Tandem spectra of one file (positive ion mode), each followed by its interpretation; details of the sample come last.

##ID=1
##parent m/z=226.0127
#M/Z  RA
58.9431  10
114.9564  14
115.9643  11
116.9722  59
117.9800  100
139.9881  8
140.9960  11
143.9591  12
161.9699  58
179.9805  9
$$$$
Reads as inorganic or metal-containing ion. Observed at 398 s.

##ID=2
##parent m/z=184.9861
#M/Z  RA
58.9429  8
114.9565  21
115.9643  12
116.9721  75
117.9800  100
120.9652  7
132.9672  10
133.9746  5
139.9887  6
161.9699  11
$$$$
Reads as inorganic or metal-containing ion. Observed at 399 s.

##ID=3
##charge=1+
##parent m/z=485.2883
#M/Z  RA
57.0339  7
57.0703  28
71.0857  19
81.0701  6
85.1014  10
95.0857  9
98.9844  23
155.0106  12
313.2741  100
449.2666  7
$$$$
Peaks explained: 313.2741 C19H37O3+, 98.9844 H4O4P+, 57.0703 C4H9+. Tentatively the lipid LPG 16:0 (C22H45O9P, [M+H]+). Observed at 400 s.

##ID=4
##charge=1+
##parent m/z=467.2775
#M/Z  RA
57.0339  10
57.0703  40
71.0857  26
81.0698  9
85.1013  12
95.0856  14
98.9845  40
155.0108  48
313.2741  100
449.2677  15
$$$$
Precursor loses H2O to 449.2677. Assigned ions: 313.2741 C19H37O3+, 155.0108 C3H8O5P+, 98.9845 H4O4P+. Tentative composition C22H44O8P+. Class: Glycerophospholipids. Observed at 403 s.

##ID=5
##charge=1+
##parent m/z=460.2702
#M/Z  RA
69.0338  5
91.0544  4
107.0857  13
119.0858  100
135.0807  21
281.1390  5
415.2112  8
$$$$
Ranked ion formulas (unconfirmed): C26H38NO6+ 0.84. If C26H38NO6+: fragment formulas: 415.2112 C24H31O6+, 281.1390 C15H21O5+, 135.0807 C9H11O+, 119.0858 C9H11+, 107.0857 C8H11+, 69.0338 C4H5O+. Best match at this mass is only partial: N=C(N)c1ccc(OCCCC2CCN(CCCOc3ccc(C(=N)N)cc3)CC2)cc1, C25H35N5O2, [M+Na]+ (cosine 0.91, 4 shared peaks). Observed at 404 s.

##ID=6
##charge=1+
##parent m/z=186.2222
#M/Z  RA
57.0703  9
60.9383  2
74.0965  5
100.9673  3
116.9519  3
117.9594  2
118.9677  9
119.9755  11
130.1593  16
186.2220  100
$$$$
Precursor loses C4H8 to 130.1593. Fragment formulas: 130.1593 C8H20N+, 74.0965 C4H12N+, 57.0703 C4H9+. Ion formula C12H28N+; adduct and structure open. Observed at 404 s.

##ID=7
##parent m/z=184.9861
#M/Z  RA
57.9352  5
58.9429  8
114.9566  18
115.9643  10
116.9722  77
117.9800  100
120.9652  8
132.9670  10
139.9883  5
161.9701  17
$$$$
Reads as inorganic or metal-containing ion. Observed at 406 s.

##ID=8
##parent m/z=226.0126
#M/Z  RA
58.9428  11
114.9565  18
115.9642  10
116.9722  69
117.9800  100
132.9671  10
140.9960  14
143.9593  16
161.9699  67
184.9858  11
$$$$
Reads as inorganic or metal-containing ion. Observed at 406 s.

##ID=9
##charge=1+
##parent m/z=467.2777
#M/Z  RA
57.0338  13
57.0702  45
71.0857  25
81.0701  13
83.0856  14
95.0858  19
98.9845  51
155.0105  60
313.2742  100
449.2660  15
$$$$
Precursor loses H2O to 449.2660. Tentative composition C22H44O8P+. Observed at 407 s.

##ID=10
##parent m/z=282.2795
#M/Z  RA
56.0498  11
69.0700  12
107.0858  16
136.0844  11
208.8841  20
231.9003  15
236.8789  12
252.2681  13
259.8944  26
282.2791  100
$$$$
Precursor loses CH2O to 252.2681. Ion formula C18H36NO+; adduct and structure open. This scan alone may not settle the call. Observed at 407 s.

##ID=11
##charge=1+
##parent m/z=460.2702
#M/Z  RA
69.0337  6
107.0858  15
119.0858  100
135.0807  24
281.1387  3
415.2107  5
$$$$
Ranked ion formulas (unconfirmed): C26H38NO6+ 0.87. If C26H38NO6+: fragment formulas: 135.0807 C9H11O+, 119.0858 C9H11+, 107.0858 C8H11+, 69.0337 C4H5O+. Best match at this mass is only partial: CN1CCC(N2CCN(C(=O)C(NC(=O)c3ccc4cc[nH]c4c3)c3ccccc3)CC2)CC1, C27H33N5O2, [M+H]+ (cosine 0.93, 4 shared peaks). Observed at 407 s.

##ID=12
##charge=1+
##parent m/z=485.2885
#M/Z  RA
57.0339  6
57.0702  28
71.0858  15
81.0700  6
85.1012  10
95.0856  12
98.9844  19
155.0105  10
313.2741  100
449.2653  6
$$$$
Main product ions: 313.2741 C19H37O3+, 98.9844 H4O4P+, 57.0702 C4H9+. Tentatively the lipid LPG 16:0 (C22H45O9P, [M+H]+). Observed at 407 s.

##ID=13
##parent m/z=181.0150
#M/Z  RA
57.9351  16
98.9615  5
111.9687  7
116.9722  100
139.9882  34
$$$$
Reads as inorganic or metal-containing ion. Observed at 409 s.

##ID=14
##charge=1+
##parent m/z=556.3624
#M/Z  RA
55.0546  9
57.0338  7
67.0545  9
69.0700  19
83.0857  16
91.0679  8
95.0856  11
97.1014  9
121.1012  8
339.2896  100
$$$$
Likely the lipid LPG 20:1 (C26H51O9P, [M+NH4]+). Observed at 409 s.

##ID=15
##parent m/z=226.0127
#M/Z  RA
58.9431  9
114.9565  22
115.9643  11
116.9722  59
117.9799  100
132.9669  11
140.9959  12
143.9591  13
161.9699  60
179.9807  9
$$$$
Reads as inorganic or metal-containing ion. Observed at 410 s.

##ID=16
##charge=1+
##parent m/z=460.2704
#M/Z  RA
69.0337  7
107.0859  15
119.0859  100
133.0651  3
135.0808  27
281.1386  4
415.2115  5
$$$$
Ranked ion formulas (unconfirmed): C26H38NO6+ 0.87. If C26H38NO6+: assigned ions: 135.0808 C9H11O+, 119.0859 C9H11+. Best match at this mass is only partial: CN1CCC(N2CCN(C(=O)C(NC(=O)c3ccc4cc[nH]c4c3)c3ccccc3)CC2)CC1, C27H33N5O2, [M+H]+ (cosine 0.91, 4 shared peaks). Observed at 412 s.

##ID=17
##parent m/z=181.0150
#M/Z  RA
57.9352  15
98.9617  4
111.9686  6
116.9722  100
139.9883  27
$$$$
Reads as inorganic or metal-containing ion. Observed at 413 s.

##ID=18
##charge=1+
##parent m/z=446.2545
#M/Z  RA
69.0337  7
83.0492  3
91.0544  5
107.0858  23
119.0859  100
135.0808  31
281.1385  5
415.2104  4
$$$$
Likely formula C25H32O6 ([M+NH4]+, ion C25H36NO6+). Observed at 414 s.
Structure candidates for C25H32O6 [M+NH4]+, most likely first: Cc1ccc(C2OC(C(O)CO)C3OC(c4ccc(C)c(C)c4)OC(C)C3O2)cc1C, p=0.13; Cc1ccc(C2OC3COC(c4ccc(C(C)C)cc4)OC3C(C(O)CO)O2)cc1C, p=0.09; Cc1ccc(C2OCC3OC(c4ccc(C(C)C)cc4)OC(C(O)CO)C3O2)cc1C, p=0.05; something else, p=0.73

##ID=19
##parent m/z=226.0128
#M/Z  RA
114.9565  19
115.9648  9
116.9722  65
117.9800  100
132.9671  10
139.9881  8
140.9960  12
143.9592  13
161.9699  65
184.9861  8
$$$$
Reads as inorganic or metal-containing ion. Observed at 415 s.

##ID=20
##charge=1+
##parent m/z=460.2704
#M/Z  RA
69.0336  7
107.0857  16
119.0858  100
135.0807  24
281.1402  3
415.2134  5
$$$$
Ranked ion formulas (unconfirmed): C26H38NO6+ 0.87. If C26H38NO6+: peaks explained: 415.2134 C24H31O6+, 135.0807 C9H11O+, 119.0858 C9H11+, 107.0857 C8H11+, 69.0336 C4H5O+. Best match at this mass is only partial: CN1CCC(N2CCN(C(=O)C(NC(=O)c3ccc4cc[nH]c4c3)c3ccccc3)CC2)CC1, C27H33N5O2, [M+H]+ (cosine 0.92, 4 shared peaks). Observed at 415 s.

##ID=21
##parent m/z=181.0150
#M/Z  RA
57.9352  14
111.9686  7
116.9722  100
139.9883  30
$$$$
Reads as inorganic or metal-containing ion. Observed at 417 s.

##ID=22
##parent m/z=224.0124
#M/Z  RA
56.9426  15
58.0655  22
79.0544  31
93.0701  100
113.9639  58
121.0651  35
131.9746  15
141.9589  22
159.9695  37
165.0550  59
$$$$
No formula scored well. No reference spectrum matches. Observed at 417 s.

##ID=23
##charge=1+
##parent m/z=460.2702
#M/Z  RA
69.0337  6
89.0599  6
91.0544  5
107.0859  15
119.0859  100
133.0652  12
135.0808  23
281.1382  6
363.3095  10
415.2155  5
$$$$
By mass alone: 135.0808 C9H11O+, 119.0859 C9H11+, 107.0859 C8H11+, 89.0599 C4H9O2+, 69.0337 C4H5O+. Ranked ion formulas (unconfirmed): C26H38NO6+ 0.74. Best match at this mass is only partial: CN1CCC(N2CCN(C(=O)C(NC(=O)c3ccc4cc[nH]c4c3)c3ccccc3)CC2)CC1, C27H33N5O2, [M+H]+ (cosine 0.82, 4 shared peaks). Observed at 419 s.

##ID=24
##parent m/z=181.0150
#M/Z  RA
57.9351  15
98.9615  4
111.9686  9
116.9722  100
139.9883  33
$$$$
Reads as inorganic or metal-containing ion. Observed at 420 s.

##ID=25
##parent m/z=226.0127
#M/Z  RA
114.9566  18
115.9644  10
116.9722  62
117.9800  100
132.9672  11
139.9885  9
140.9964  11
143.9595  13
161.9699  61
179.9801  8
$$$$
Reads as inorganic or metal-containing ion. Observed at 420 s.

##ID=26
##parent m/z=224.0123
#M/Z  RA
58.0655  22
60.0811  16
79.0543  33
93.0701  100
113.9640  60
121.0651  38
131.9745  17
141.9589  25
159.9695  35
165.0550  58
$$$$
No formula scored well. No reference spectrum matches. Observed at 421 s.

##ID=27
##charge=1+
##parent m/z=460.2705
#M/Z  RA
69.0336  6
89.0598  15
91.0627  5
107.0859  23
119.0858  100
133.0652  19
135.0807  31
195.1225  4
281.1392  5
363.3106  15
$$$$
By mass alone: 135.0807 C9H11O+, 119.0858 C9H11+, 107.0859 C8H11+, 89.0598 C4H9O2+, 69.0336 C4H5O+. Ranked ion formulas (unconfirmed): C26H38NO6+ 0.84. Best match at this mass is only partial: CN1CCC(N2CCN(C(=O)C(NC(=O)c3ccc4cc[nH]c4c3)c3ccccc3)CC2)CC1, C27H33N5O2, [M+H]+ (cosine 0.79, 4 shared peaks). Observed at 423 s.

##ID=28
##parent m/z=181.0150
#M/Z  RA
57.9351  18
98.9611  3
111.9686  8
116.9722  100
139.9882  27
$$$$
Reads as inorganic or metal-containing ion. Observed at 424 s.

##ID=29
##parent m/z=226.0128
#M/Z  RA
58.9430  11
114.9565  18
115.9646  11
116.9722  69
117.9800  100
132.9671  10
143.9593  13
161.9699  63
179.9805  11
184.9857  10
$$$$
Reads as inorganic or metal-containing ion. Observed at 424 s.

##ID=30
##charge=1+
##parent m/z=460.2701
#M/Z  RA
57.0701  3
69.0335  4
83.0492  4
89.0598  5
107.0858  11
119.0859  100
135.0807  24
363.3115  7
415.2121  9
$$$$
By mass alone: 135.0807 C9H11O+, 119.0859 C9H11+, 107.0858 C8H11+, 89.0598 C4H9O2+. Ranked ion formulas (unconfirmed): C26H38NO6+ 0.81. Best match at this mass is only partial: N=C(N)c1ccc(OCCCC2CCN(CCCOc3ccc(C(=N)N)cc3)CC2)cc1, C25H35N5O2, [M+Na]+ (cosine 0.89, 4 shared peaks). Observed at 426 s.

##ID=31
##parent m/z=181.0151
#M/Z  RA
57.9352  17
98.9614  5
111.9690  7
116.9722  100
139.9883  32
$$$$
Reads as inorganic or metal-containing ion. Observed at 428 s.

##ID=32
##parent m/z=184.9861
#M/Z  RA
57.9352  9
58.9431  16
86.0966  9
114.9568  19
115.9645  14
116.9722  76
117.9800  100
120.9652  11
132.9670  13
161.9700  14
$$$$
Reads as inorganic or metal-containing ion. Observed at 430 s.

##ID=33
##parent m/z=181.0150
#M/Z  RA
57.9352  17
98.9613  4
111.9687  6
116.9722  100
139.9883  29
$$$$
Reads as inorganic or metal-containing ion. Observed at 432 s.

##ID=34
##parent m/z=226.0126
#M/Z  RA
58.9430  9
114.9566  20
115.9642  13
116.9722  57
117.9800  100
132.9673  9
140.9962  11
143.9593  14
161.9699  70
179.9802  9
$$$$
Reads as inorganic or metal-containing ion. Observed at 432 s.

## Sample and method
Organism or sample type: Homo sapiens
MS platform: Q Exactive
Sample: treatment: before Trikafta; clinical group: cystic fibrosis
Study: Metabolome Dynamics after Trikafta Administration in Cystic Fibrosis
Keywords: Cystic fibrosis, TRIKAFTA
